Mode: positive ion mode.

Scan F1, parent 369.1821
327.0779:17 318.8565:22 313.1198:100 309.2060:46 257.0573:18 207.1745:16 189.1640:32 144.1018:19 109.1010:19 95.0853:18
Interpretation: Best ion formula, uncertain: C21H25N2O4+. This scan alone may not settle the call. RT 284 s.

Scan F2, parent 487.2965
431.2344:16[C25H36O4P+ (loss of C4H8)] 375.1721:100[C21H28O4P+] 319.1093:17[C17H20O4P+]
Interpretation: Tentatively CC(C)(C)c1cc2c(c(C(C)(C)C)c1)OP(=O)(O)Oc1c(cc(C(C)(C)C)cc1C(C)(C)C)C2 (C29H43O4P, [M+H]+). Class: Organic phosphoric acids and derivatives. RT 361 s.
Ranked candidates for C29H43O4P [M+H]+: CC(C)(C)c1cc2c(c(C(C)(C)C)c1)OP(=O)(O)Oc1c(cc(C(C)(C)C)cc1C(C)(C)C)C2 53%; CC(C)(C)c1ccc2c(C(C)(C)C)c1Cc1c(C(C)(C)C)ccc(c1C(C)(C)C)OP(=O)(O)O2 4%; COP1(=O)Oc2c(cc(C(C)(C)C)cc2C(C)(C)C)-c2cc(C(C)(C)C)cc(C(C)(C)C)c2O1 4%; CC(C)(C)c1cc2c(c(C(C)(C)C)c1)Cc1c(cc(C(C)(C)C)cc1C(C)(C)C)OP(=O)(O)O2 4%; something else 35%

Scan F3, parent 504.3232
487.2973:21[C29H44O4P+ (loss of NH3)] 431.2341:73[C25H36O4P+ (loss of C4H11N)] 375.1720:100[C21H28O4P+] 319.1090:5[C17H20O4P+]
Interpretation: Best ion formula, uncertain: C29H47NO4P+. RT 302 s.
Ranked candidates for C29H43O4P [M+NH4]+: CC(C)(C)c1cc2c(c(C(C)(C)C)c1)OP(=O)(O)Oc1c(cc(C(C)(C)C)cc1C(C)(C)C)C2 47%; something else 53%

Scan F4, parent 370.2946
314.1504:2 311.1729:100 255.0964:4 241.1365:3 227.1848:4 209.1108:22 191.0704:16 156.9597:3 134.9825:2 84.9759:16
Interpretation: Best ion formula, uncertain: C21H40NO4+. This scan alone may not settle the call. Much of the strong signal is not assigned to this ion. RT 301 s.

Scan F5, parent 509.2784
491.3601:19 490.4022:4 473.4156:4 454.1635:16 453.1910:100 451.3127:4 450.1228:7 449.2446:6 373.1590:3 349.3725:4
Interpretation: Ion formula C29H43NaO4P+; adduct and structure open. Another ion of the same compound would help confirm this. RT 367 s.

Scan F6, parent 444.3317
427.3056:10[C24H43O6+ (loss of NH3)] 315.1804:100[C16H27O6+ (piece *c1ccc(OCCOCCOCCOCCOCCO)cc1)] 277.2165:29 233.1902:17[C16H25O+ (piece *CCOc1ccc(C(C)(C)CC(C)(C)C)cc1)] 227.1277:6[C12H19O4+] 209.1174:23[C12H17O3+] 177.1122:10 165.0911:49[C10H13O2+] 133.0860:51 121.0648:34[C8H9O+]
Interpretation: [M+NH4]+ of C24H42O6, probably CC(C)(C)CC(C)(C)c1ccc(OCCOCCOCCOCCOCCO)cc1. Class: Benzene and substituted derivatives. RT 369 s.
Ranked candidates for C24H42O6 [M+NH4]+: CC(C)(C)CC(C)(C)c1ccc(OCCOCCOCCOCCOCCO)cc1 71%; CCCCCC(C)(C)c1ccc(OCCOCCOCCOCCOCCO)cc1 4%; something else 25%

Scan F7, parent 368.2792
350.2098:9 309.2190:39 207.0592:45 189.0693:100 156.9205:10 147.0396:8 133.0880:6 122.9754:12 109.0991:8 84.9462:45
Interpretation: Best ion formula, uncertain: C21H38NO4+. Much of the strong signal is not assigned to this ion. RT 254 s.

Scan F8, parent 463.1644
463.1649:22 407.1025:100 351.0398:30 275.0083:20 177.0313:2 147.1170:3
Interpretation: Neutral losses: C4H8 to 407.1025. Ranked ion formulas (unconfirmed): C20H33O8P2+ (score 0.16, explains 100%). RT 261 s.

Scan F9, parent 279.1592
279.1633:3 261.2220:4 260.8626:4 239.9210:6 229.9241:12 161.1324:5[C12H17+] 149.0235:100[C8H5O3+] 135.1167:3 109.1011:4[C8H13+] 95.0855:4
Interpretation: Ion C16H23O4+, likely [M+H]+ of C16H22O4; structure open. Class: Benzene and substituted derivatives. RT 246 s.
Ranked candidates for C16H22O4 [M+H]+: Dibutyl phthalate, CCCCOC(=O)c1ccccc1C(=O)OCCCC 30%; MEHP, CCCCC(CC)COC(=O)c1ccccc1C(=O)O 11%; Diisobutyl phthalate, CC(C)COC(=O)c1ccccc1C(=O)OCC(C)C 10%; Octyl hydrogen phthalate, CCCCCCCCOC(=O)c1ccccc1C(=O)O 6%; something else 43%

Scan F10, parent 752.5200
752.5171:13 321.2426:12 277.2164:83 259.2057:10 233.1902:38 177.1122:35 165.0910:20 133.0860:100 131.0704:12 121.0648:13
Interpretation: Ranked ion formulas (unconfirmed): C42H75NO8P+ (score 0.77, explains 96%); C40H76NNaO8P+ (score 0.08, explains 96%). The first would be C42H74NO8P as [M+H]+. Under C42H75NO8P+: fragments: 321.2426 C20H33O3+, 277.2164 C18H29O2+, 259.2057 C18H27O+, 233.1902 C16H25O+, 165.0910 C10H13O2+, 131.0704 C6H11O3+, 121.0648 C8H9O+. RT 336 s.

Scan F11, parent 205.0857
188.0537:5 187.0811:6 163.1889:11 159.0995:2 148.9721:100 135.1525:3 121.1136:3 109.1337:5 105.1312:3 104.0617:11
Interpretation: Best ion formula, uncertain: C12H13O3+. This scan alone may not settle the call. Much of the strong signal is not assigned to this ion. RT 350 s.

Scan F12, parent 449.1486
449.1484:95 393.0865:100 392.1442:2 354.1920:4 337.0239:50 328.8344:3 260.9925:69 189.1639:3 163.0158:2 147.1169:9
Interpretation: Neutral losses: C4H8 to 393.0865. Low-mass fragments fit 147.1169 C11H15+. Ranked ion formulas (unconfirmed): C19H31O8P2+ (score 0.40, explains 86%); C24H27NaO5P+ (score 0.13, explains 86%). RT 294 s.

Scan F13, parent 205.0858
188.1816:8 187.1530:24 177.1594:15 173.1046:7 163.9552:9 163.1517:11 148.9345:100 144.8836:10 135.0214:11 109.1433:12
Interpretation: Best ion formula, uncertain: C12H13O3+. This scan alone may not settle the call. Much of the strong signal is not assigned to this ion. RT 290 s.

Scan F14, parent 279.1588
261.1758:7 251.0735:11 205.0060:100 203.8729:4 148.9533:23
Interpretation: Best ion formula, uncertain: C16H23O4+. Much of the strong signal is not assigned to this ion. RT 288 s.

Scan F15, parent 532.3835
515.3585:15[C28H51O8+ (loss of NH3)] 403.2331:37[C20H35O8+ (piece *c1ccc(OCCOCCOCCOCCOCCOCCOCCO)cc1)] 277.2166:94[C18H29O2+ (piece *CCOCCOc1ccc(C(C)(C)CC(C)(C)C)cc1)] 233.1902:46[C16H25O+ (piece *CCOc1ccc(C(C)(C)CC(C)(C)C)cc1)] 209.1175:28[C12H17O3+] 177.1123:30 165.0912:52[C10H13O2+] 147.0807:14[C10H11O+] 133.0860:100 121.0649:33[C8H9O+]
Interpretation: [M+NH4]+ of C28H50O8, probably CC(C)(C)CC(C)(C)c1ccc(OCCOCCOCCOCCOCCOCCOCCO)cc1. Class: Benzene and substituted derivatives. RT 356 s.
Ranked candidates for C28H50O8 [M+NH4]+: CC(C)(C)CC(C)(C)c1ccc(OCCOCCOCCOCCOCCOCCOCCO)cc1 73%; something else 27%

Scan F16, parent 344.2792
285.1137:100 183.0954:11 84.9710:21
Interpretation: Best ion formula, uncertain: C19H38NO4+. Much of the strong signal is not assigned to this ion. RT 268 s.

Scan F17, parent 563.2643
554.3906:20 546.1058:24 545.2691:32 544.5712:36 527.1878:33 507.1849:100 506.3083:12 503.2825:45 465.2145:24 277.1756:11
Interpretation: Best ion formula, uncertain: C34H35N4O4+. This scan alone may not settle the call. Much of the strong signal is not assigned to this ion. RT 306 s.

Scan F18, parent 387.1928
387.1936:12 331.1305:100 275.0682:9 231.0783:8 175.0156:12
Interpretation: Neutral losses: C4H8 to 331.1305. Ranked ion formulas (unconfirmed): C19H32O6P+ (score 0.45, explains 100%). RT 272 s.

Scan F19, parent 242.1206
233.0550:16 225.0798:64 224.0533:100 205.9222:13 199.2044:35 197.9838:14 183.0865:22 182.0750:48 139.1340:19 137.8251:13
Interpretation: Not annotated. RT 283 s.

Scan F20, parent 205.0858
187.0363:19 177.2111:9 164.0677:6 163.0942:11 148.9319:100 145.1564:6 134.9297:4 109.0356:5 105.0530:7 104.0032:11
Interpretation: Ion formula C12H13O3+; adduct and structure open. This scan alone may not settle the call. Much of the strong signal is not assigned to this ion. RT 329 s.

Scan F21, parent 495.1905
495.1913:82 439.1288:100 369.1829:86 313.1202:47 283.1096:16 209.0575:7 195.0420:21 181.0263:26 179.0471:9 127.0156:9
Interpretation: Neutral losses: C4H8 to 439.1288. Ranked ion formulas (unconfirmed): C21H37O9P2+ (score 0.82, explains 100%). The first would be C21H36O9P2 as [M+H]+. Under C21H37O9P2+: peaks explained: 439.1288 C17H29O9P2+, 369.1829 C19H30O5P+, 313.1202 C15H22O5P+, 283.1096 C14H20O4P+, 209.0575 C7H14O5P+, 195.0420 C6H12O5P+, 181.0263 C5H10O5P+, 179.0471 C6H12O4P+, 127.0156 C2H8O4P+. RT 258 s.

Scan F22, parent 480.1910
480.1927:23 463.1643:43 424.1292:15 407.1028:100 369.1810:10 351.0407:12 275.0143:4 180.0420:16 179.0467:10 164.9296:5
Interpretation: Neutral losses: NH3 to 463.1643, C4H8 to 424.1292. Ranked ion formulas (unconfirmed): C24H31N3NaO4S+ (score 0.24, explains 74%). RT 264 s.

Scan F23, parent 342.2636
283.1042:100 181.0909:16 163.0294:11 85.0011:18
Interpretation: Best ion formula, uncertain: C19H36NO4+. This scan alone may not settle the call. Much of the strong signal is not assigned to this ion. RT 229 s.

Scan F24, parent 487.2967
431.2346:15[C25H36O4P+ (loss of C4H8)] 375.1722:100[C21H28O4P+] 319.1094:17[C17H20O4P+]
Interpretation: Tentatively CC(C)(C)c1cc2c(c(C(C)(C)C)c1)OP(=O)(O)Oc1c(cc(C(C)(C)C)cc1C(C)(C)C)C2 (C29H43O4P, [M+H]+). Class: Organic phosphoric acids and derivatives. RT 321 s.
Ranked candidates for C29H43O4P [M+H]+: CC(C)(C)c1cc2c(c(C(C)(C)C)c1)OP(=O)(O)Oc1c(cc(C(C)(C)C)cc1C(C)(C)C)C2 54%; CC(C)(C)c1ccc2c(C(C)(C)C)c1Cc1c(C(C)(C)C)ccc(c1C(C)(C)C)OP(=O)(O)O2 4%; COP1(=O)Oc2c(cc(C(C)(C)C)cc2C(C)(C)C)-c2cc(C(C)(C)C)cc(C(C)(C)C)c2O1 4%; CC(C)(C)c1cc2c(c(C(C)(C)C)c1)Cc1c(cc(C(C)(C)C)cc1C(C)(C)C)OP(=O)(O)O2 4%; something else 34%

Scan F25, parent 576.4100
447.2593:15[C22H39O9+] 321.2427:12 277.2164:96[C18H29O2+] 233.1902:49[C16H25O+] 209.1174:18[C12H17O3+] 177.1123:29[C8H17O4+] 165.0911:41[C10H13O2+] 147.0807:13[C10H11O+] 133.0860:100[C6H13O3+] 121.0648:25[C8H9O+]
Interpretation: Tentatively Anapoe-X-114, CC(C)(C)CC(C)(C)c1ccc(OCCOCCOCCOCCOCCOCCOCCOCCO)cc1 (C30H54O9, [M+NH4]+). Class: Benzene and substituted derivatives. RT 349 s.
Ranked candidates for C30H54O9 [M+NH4]+: Anapoe-X-114, CC(C)(C)CC(C)(C)c1ccc(OCCOCCOCCOCCOCCOCCOCCOCCO)cc1 61%; something else 39%

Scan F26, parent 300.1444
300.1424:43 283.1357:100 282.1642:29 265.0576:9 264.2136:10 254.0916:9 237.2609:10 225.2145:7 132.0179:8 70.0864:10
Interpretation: Best ion formula, uncertain: C14H22NO6+. This scan alone may not settle the call. Much of the strong signal is not assigned to this ion. RT 231 s.

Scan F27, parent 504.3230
487.2974:23[C29H44O4P+ (loss of NH3)] 431.2344:71[C25H36O4P+ (loss of C4H11N)] 375.1721:100[C21H28O4P+] 319.1091:6[C17H20O4P+]
Interpretation: Best ion formula, uncertain: C29H47NO4P+. RT 343 s.
Ranked candidates for C29H43O4P [M+NH4]+: CC(C)(C)c1cc2c(c(C(C)(C)C)c1)OP(=O)(O)Oc1c(cc(C(C)(C)C)cc1C(C)(C)C)C2 47%; something else 53%

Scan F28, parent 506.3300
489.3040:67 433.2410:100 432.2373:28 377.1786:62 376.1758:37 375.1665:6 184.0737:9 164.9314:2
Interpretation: Neutral losses: NH3 to 489.3040. RT 363 s.

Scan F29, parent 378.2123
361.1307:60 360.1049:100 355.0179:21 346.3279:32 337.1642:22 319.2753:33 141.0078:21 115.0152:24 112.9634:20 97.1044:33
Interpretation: No annotation. RT 250 s.

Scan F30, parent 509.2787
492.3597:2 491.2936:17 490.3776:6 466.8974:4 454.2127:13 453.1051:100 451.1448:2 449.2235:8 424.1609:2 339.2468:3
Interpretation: Best ion formula, uncertain: C29H43NaO4P+. Another ion of the same compound would help confirm this. RT 338 s.

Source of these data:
Organism or sample type: Homo sapiens
Mass spectrometer: LTQ Velos ETD
Study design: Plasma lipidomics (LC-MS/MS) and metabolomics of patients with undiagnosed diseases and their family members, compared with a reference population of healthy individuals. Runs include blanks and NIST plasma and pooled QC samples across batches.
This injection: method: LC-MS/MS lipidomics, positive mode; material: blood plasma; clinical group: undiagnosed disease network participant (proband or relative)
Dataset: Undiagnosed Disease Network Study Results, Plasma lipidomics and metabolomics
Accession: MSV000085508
